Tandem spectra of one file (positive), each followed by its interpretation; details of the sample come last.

{"title": "S1", "precursor": 153.0914, "z": "1+", "peakList": {"79.0544": 1, "85.0649": [6, "C5H9O+ (loss of C4H4O)"], "91.0542": [2, "C7H7+ (loss of C2H6O2)"], "93.0699": [16, "C7H9+ (loss of C2H4O2)"], "95.0492": [3, "C6H7O+ (loss of C3H6O)"], "102.0219": 3, "107.0008": 2, "107.0855": 1, "109.0648": [2, "C7H9O+ (loss of C2H4O)"], "111.0805": [38, "C7H11O+ (loss of C2H2O)"], "120.0325": 1, "125.0963": 1, "130.0167": 6, "135.0806": [2, "C9H11O+ (loss of H2O)"], "138.0675": 1, "148.0270": 1, "153.0910": [100, "C9H13O2+ precursor"]}}
ID: Ion formula probably C9H13O2+. A better scan would help confirm this. Eluted at 41 s.

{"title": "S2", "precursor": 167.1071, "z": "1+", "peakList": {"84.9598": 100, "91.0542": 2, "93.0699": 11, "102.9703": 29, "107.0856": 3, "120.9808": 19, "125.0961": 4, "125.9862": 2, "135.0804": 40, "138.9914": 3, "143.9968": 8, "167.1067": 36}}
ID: The ion is C10H15O2+. Some main peaks are unassigned, so the spectrum may be mixed. Eluted at 41 s.

{"title": "S3", "precursor": 221.1174, "peakList": {"99.0441": [94, "C5H7O2+"], "100.0245": 10, "116.9717": 4, "118.0348": 5, "120.8784": 18, "123.0804": 82, "161.0958": [6, "C11H13O+ (loss of C2H4O2)"], "174.9383": 4, "175.1114": [5, "C12H15O+ (loss of CH2O2)"], "179.9153": 4, "179.9810": 23, "192.9483": 6, "197.8877": 11, "197.9265": 9, "197.9915": 28, "203.1067": 4, "215.8987": 3, "221.1169": [100, "C13H17O3+ precursor"]}}
ID: Ion formula probably C13H17O3+. Eluted at 43 s.

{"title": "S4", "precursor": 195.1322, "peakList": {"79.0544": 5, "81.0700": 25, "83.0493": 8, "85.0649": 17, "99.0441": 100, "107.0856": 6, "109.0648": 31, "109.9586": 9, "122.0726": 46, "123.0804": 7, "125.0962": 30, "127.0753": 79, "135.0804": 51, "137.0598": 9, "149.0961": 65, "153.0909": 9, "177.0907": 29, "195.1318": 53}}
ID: Formula: undetermined. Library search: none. Eluted at 55 s.

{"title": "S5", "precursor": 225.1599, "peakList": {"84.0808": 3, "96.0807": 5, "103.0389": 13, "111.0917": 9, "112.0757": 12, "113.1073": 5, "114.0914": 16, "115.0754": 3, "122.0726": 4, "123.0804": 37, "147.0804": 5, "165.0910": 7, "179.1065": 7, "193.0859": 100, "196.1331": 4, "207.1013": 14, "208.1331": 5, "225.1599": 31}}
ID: Ion formula probably C12H21N2O2+. This ion alone may not settle the call. Eluted at 59 s.

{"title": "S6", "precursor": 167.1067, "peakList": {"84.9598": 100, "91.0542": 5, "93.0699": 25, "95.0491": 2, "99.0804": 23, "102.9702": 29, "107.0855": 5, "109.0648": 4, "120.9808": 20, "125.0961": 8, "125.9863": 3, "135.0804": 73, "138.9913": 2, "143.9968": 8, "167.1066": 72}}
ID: The ion is C10H15O2+. Eluted at 63 s.

{"title": "S7", "precursor": 157.0415, "z": "1+", "peakList": {"79.0544": 1, "83.0856": 1, "92.9481": 1, "93.0699": [2, "C7H9+ (loss of CHClO)"], "95.0856": 1, "97.0286": 1, "97.0648": [15, "C6H9O+ (loss of C2HCl)"], "97.9913": 1, "104.0306": 1, "111.0442": 1, "111.0805": 6, "113.0359": 1, "115.9641": 4, "116.0018": 1, "122.0726": [24, "C8H10O+•"], "133.9747": 2, "139.0754": 1, "157.0415": [100, "C8H10ClO+ precursor"]}}
ID: Ion formula probably C8H10ClO+. Eluted at 64 s.
Chance of each structure for C8H9ClO [M+H]+: 1-chloro-2,6-dimethyl-7-oxabicyclo[4.1.0]hepta-2,4-diene, CC1=CC=CC2(C)OC12Cl, p=0.30; 7-chlorospiro[2.4]hept-6-ene-6-carbaldehyde, O=CC1=C(Cl)C2(CC1)CC2, p=0.04; 6-chlorotricyclo[3.2.1.03,6]octan-7-one, O=C1C2CC3CC(C2)C13Cl, p=0.04; none of these, p=0.62

{"title": "S8", "precursor": 237.1486, "z": "1+", "peakList": {"97.0648": [19, "C6H9O+"], "99.0441": [14, "C5H7O2+"], "109.0648": [5, "C7H9O+"], "115.0754": [100, "C6H11O2+"], "123.0804": 13, "139.0754": 3, "146.0601": 7, "169.0858": [5, "C9H13O3+ (loss of C5H8)"], "179.0703": [22, "C10H11O3+ (loss of C4H10)"], "191.1054": 2}}
ID: Likely formula C14H20O3 ([M+H]+, ion C14H21O3+). Eluted at 65 s.

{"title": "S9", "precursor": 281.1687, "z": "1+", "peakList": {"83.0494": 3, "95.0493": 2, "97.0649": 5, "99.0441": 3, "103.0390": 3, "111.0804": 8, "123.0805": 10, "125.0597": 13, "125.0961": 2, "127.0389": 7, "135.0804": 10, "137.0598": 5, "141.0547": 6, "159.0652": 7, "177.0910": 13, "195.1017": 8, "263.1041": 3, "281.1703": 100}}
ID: Small ions: 135.0804 C9H11O+, 125.0961 C8H13O+, 111.0804 C7H11O+, 97.0649 C6H9O+, 95.0493 C6H7O+, 83.0494 C5H7O+. Formula: undetermined. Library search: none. Eluted at 67 s.

{"title": "S10", "precursor": 231.1703, "z": "1+", "peakList": {"79.0544": [4, "C6H7+"], "93.0103": 2, "96.0808": [5, "C6H10N+"], "97.0649": [4, "C6H9O+"], "99.0441": [6, "C5H7O2+"], "100.0757": [82, "C5H10NO+"], "101.0598": [22, "C5H9O2+"], "109.0648": 4, "114.0914": [16, "C6H12NO+"], "118.0863": [31, "C5H12NO2+"], "139.0755": [7, "C8H11O2+ (loss of C3H12N2O)"], "159.0325": 2, "177.0438": 3, "185.0125": 3, "203.0225": 5, "213.1598": [18, "C11H21N2O2+ (loss of H2O)"], "214.1438": [100, "C11H20NO3+ (loss of NH3)"], "231.1706": [91, "C11H23N2O3+ precursor"]}}
ID: Tentatively 5-(6-aminohexanoylamino)pentanoic acid, NCCCCCC(=O)NCCCCC(=O)O or a related isomer (C11H22N2O3, [M+H]+). Class: Fatty Acyls. Eluted at 69 s.
Chance of each structure for C11H22N2O3 [M+H]+: 5-(6-aminohexanoylamino)pentanoic acid, NCCCCCC(=O)NCCCCC(=O)O, p=0.38; none of these, p=0.62

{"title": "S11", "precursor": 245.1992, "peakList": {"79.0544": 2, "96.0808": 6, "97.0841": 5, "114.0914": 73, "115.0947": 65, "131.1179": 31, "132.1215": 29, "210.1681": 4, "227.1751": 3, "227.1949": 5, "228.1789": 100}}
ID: Small ions: 114.0914 C6H12NO+, 96.0808 C6H10N+. Formula: undetermined. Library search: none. Eluted at 71 s.

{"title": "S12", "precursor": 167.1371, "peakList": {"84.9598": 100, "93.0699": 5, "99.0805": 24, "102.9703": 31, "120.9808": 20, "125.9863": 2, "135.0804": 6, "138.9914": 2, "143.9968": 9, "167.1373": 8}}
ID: Formula: undetermined. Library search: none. Eluted at 72 s.

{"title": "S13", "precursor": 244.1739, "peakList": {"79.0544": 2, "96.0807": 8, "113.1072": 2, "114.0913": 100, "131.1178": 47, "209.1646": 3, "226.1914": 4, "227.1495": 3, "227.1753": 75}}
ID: Small ions: 131.1178 C6H15N2O+, 114.0913 C6H12NO+, 96.0807 C6H10N+. Formula: undetermined. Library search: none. Eluted at 79 s.

{"title": "S14", "precursor": 274.1648, "z": "1+", "peakList": {"84.0809": [25, "C5H10N+"], "98.0602": 2, "101.0597": 2, "112.0756": [4, "C6H10NO+"], "114.0916": [2, "C6H12NO+"], "130.0865": [11, "C6H12NO2+"], "131.0700": 1, "138.0913": [3, "C8H12NO+"], "151.0749": 1, "156.0903": 2, "156.1017": [10, "C8H14NO2+"], "182.1177": [56, "C10H16NO2+ (loss of C3H8O3)"], "184.1335": [18, "C10H18NO2+ (loss of C3H6O3)"], "224.0912": 1, "231.0562": 1, "256.1342": 4, "257.1584": 1, "274.1654": [100, "C13H24NO5+ precursor"]}}
ID: Likely formula C13H23NO5 ([M+H]+, ion C13H24NO5+). Eluted at 94 s.

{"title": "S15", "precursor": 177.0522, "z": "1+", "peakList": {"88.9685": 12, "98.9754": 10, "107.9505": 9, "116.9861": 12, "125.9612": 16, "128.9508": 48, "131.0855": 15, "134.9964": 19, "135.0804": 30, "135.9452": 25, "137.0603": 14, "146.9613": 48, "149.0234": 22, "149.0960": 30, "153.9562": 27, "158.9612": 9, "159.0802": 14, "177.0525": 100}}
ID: Formula: undetermined. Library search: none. Eluted at 95 s.

{"title": "S16", "precursor": 225.0734, "peakList": {"83.0494": [19, "C5H7O+"], "87.0442": [10, "C4H7O2+"], "97.0649": [100, "C6H9O+"], "101.0598": [69, "C5H9O2+"], "115.0390": [43, "C5H7O3+"], "123.0805": 18, "125.0211": [9, "C4H6NaO3+"], "125.0598": [91, "C7H9O2+"], "129.0547": [28, "C6H9O3+ (loss of C3H5NaO2)"], "137.0962": 8, "139.0758": [10, "C8H11O2+ (loss of CH3NaO3)"], "157.0861": [27, "C8H13O3+ (loss of CHNaO2)"], "161.1157": 23, "165.1117": 9, "189.1110": 65, "207.1216": 68, "208.0969": 10, "225.0732": [96, "C9H14NaO5+ precursor"]}}
ID: Ion formula probably C9H14NaO5+. This ion alone may not settle the call. Eluted at 95 s.

{"title": "S17", "precursor": 239.1278, "z": "1+", "peakList": {"75.0443": [4, "C3H7O2+"], "85.0285": [14, "C4H5O2+"], "98.9752": 3, "103.0390": [5, "C4H7O3+"], "111.0806": 3, "116.9860": 4, "117.0547": [70, "C5H9O3+"], "123.0805": 100, "134.9965": 7, "161.0958": 3, "165.0909": 3, "175.0278": 10, "179.1062": 4, "193.0384": 4, "207.1015": 3, "211.0275": 4, "221.1161": 11, "239.1284": [20, "C13H19O4+ precursor"]}}
ID: Likely formula C13H18O4 ([M+H]+, ion C13H19O4+). Eluted at 96 s.

{"title": "S18", "precursor": 239.0889, "peakList": {"75.0443": [6, "C3H7O2+"], "85.0285": [13, "C4H5O2+"], "98.9752": 4, "103.0389": [5, "C4H7O3+"], "111.0805": 4, "116.9859": 4, "117.0546": [72, "C5H9O3+"], "123.0805": 100, "134.9964": 7, "137.0961": 3, "165.0909": 4, "175.0276": 11, "179.1067": 4, "193.0377": 5, "207.1013": 3, "211.0282": 4, "221.1157": 12, "239.0883": [40, "C10H16NaO5+ precursor"]}}
ID: Ion formula probably C10H16NaO5+. This spectrum alone may not be enough to confirm it. Eluted at 97 s.

{"title": "S19", "precursor": 241.1046, "peakList": {"87.0442": [58, "C4H7O2+"], "89.0597": [9, "C4H9O2+"], "90.0631": 6, "96.0808": 8, "109.0650": 3, "123.0804": 100, "133.0862": [4, "C6H13O3+"], "134.0894": 6, "135.0803": [4, "C9H11O+"], "149.0962": [7, "C10H13O+ (loss of H5NaO4)"], "153.0889": [7, "C7H14NaO2+ (loss of C3H4O3)"], "177.0910": 32, "178.1160": 2, "195.1226": 7, "195.1492": 4, "196.1261": 24, "209.1169": 10, "241.1048": [35, "C10H18NaO5+ precursor"]}}
ID: Ion formula probably C10H18NaO5+. This spectrum alone may not be enough to confirm it. Eluted at 99 s.

{"title": "S20", "precursor": 241.1435, "peakList": {"87.0441": [55, "C4H7O2+"], "89.0598": [9, "C4H9O2+"], "90.0632": 6, "96.0808": 8, "123.0805": 100, "133.0862": 4, "134.0892": 5, "135.0802": [4, "C9H11O+"], "149.0961": [7, "C10H13O+ (loss of C3H8O3)"], "153.0890": 6, "177.0910": [33, "C11H13O2+ (loss of C2H8O2)"], "195.1234": 6, "195.1491": 4, "196.1261": 22, "209.1170": [10, "C12H17O3+ (loss of CH4O)"], "223.0923": 3, "223.1445": 2, "241.1398": 36}}
ID: Likely formula C13H20O4 ([M+H]+, ion C13H21O4+). Eluted at 102 s.

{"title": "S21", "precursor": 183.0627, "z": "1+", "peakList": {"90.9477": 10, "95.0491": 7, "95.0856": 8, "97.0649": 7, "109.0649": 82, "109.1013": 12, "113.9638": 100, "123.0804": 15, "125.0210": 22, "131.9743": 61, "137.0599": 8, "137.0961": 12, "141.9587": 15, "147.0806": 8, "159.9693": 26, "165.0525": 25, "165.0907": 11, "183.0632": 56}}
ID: Likely formula C7H12O4 ([M+Na]+, ion C7H12NaO4+). Some main peaks are unassigned, so the spectrum may be mixed. Eluted at 103 s.

{"title": "S22", "precursor": 197.0783, "peakList": {"75.0444": [3, "C3H7O2+"], "81.0700": 2, "89.0598": [11, "C4H9O2+"], "90.0631": 3, "91.0637": 5, "95.0856": 2, "109.0648": [6, "C7H9O+ (loss of CH5NaO3)"], "123.0804": 9, "125.0210": [5, "C4H6NaO3+ (loss of C4H8O)"], "135.0905": 3, "137.0600": [5, "C8H9O2+ (loss of H5NaO2)"], "137.0963": 3, "139.0754": [76, "C8H11O2+ (loss of H3NaO2)"], "151.0756": 7, "161.0963": 2, "179.0694": 3, "179.1048": 5, "197.0785": [100, "C8H14NaO4+ precursor"]}}
ID: Likely formula C8H14O4 ([M+Na]+, ion C8H14NaO4+). This ion alone may not settle the call. Eluted at 103 s.

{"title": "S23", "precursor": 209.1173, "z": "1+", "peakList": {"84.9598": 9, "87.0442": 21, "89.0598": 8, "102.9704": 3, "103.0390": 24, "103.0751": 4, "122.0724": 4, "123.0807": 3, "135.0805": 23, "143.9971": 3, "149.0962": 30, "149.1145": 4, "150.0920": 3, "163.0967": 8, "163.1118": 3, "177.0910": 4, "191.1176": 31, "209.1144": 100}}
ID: Mass differences fit CH4O to 177.0910, C2H4O2 to 149.0962. Small ions: 163.1118 C11H15O+, 149.0962 C10H13O+, 135.0805 C9H11O+, 103.0751 C5H11O2+, 103.0390 C4H7O3+, 89.0598 C4H9O2+, 87.0442 C4H7O2+. Possible markers: 89.0598 (polyethylene glycol unit). Formula: undetermined. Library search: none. Eluted at 103 s.

{"title": "S24", "precursor": 355.2705, "z": "1+", "peakList": {"95.0492": 3, "96.0807": [6, "C6H10N+"], "111.0918": [5, "C6H11N2+"], "112.0757": [8, "C6H10NO+"], "113.1074": 4, "114.0914": [32, "C6H12NO+"], "131.1180": [62, "C6H15N2O+"], "196.1329": 2, "207.1493": [4, "C12H19N2O+"], "208.1334": [12, "C12H18NO2+"], "224.1759": [9, "C12H22N3O+"], "225.1600": [100, "C12H21N2O2+"], "242.1865": [13, "C12H24N3O2+"], "309.1053": 2, "337.1022": 5, "337.1345": 3, "337.2593": [8, "C18H33N4O2+ (loss of H2O)"], "355.2705": [52, "C18H35N4O3+ precursor"]}}
ID: Likely formula C18H34N4O3 ([M+H]+, ion C18H35N4O3+). Eluted at 105 s.

{"title": "S25", "precursor": 258.2177, "peakList": {"96.0808": [4, "C6H10N+"], "97.0650": 2, "112.0759": [7, "C6H10NO+"], "113.1074": 2, "114.0914": [25, "C6H12NO+"], "123.0802": 2, "124.0758": 2, "128.0703": 2, "128.1071": [78, "C7H14NO+"], "130.0864": 2, "145.1337": [44, "C7H17N2O+"], "195.1127": 2, "213.1241": 2, "227.1759": 3, "240.1594": 2, "240.2077": [4, "C13H26N3O+ (loss of H2O)"], "241.1913": [43, "C13H25N2O2+ (loss of NH3)"], "258.2177": [100, "C13H28N3O2+ precursor"]}}
ID: Tentatively 6-amino-N-[6-(methylamino)-6-oxohexyl]hexanamide, CNC(=O)CCCCCNC(=O)CCCCCN (C13H27N3O2, [M+H]+). Eluted at 115 s.
Chance of each structure for C13H27N3O2 [M+H]+: 6-amino-N-[6-(methylamino)-6-oxohexyl]hexanamide, CNC(=O)CCCCCNC(=O)CCCCCN, p=0.56; none of these, p=0.44

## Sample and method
Source given for the study: environmental samples
MS platform: Q Exactive
Sample: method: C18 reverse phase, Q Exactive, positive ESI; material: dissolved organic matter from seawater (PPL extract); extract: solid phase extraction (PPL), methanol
Data set: Lab ETNP 2017 and 2018
